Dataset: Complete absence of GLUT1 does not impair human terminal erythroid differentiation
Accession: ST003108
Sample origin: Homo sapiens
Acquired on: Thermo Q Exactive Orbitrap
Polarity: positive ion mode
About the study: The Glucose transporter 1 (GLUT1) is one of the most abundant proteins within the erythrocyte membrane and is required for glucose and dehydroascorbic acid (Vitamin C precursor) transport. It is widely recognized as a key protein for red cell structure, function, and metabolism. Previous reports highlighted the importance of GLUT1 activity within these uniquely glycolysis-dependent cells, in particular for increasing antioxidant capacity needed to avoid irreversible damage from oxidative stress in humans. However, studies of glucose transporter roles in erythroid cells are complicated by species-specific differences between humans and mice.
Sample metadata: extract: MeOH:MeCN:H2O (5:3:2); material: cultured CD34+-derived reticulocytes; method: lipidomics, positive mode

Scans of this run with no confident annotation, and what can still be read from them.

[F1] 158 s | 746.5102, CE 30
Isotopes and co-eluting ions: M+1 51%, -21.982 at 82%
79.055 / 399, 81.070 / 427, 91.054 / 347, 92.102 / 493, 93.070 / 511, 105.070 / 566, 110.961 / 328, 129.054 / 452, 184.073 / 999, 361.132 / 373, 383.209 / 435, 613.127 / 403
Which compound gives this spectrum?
Tentative composition C43H73NO7P+. Another ion of the same compound would help confirm this. (p = 0.66).
Peaks: 79.055 = C6H7+; 81.070 = C6H9+; 91.054 = C7H7+; 93.070 = C7H9+; 105.070 = C8H9+; 129.054 = C6H9O3+; 184.073 = C5H15NO4P+

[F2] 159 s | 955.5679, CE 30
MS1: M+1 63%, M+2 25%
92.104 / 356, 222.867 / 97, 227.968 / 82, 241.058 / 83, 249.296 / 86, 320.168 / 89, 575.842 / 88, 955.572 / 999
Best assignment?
Tentative composition C56H84KO10+. Another ion of the same compound would help confirm this.

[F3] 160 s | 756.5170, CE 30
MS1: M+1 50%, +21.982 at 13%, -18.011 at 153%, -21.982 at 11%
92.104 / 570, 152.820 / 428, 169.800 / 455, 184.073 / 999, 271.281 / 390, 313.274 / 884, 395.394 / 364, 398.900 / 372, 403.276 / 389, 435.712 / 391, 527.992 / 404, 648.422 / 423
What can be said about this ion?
Tentative composition C41H75NO9P+. Some main peaks are unassigned, so the spectrum may be mixed.

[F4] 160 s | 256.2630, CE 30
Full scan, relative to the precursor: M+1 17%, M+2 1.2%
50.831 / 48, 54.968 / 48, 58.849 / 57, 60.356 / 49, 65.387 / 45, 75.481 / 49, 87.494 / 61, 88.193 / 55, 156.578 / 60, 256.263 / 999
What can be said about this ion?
The ion is C16H34NO+. This scan alone may not settle the call.

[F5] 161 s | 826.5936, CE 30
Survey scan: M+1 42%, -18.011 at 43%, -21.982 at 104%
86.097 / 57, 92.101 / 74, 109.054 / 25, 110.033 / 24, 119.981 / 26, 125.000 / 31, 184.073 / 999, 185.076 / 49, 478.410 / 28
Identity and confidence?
Probably PC 38:4;O, C46H84NO9P, as [M+H]+. (p = 0.78).
Peaks: 86.097 = C5H12N+; 184.073 = C5H15NO4P+

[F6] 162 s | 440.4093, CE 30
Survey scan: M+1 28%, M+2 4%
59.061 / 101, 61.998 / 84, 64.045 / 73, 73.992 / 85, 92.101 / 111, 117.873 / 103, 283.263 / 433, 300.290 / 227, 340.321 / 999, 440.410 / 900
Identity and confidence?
C27H54NO3+; most likely C27H53NO3 as [M+H]+. No structure assigned. (p = 0.85).
Possible structures for C27H53NO3 [M+H]+ (probability): CCCCCCCCCCCCCCCC(=O)OCCN1C(C)(C)CC(O)CC1(C)C (in silico) 0.22; something else 0.78
Peaks: 283.263 = C18H35O2+; 300.290 = C18H38NO2+; 340.321 = C21H42NO2+; 440.410 = C27H54NO3+ precursor

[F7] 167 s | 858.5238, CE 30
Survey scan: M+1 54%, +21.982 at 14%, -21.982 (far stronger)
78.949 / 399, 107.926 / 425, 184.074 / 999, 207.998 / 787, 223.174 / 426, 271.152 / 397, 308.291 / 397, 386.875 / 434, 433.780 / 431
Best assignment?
Tentative composition C46H78NNaO10P+. Another ion of the same compound would help confirm this.

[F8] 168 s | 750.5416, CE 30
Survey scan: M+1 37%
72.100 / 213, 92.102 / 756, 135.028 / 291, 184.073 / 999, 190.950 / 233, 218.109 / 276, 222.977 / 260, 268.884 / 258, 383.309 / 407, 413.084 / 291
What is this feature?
Tentative composition C43H77NO7P+. Some main peaks are unassigned, so the spectrum may be mixed.
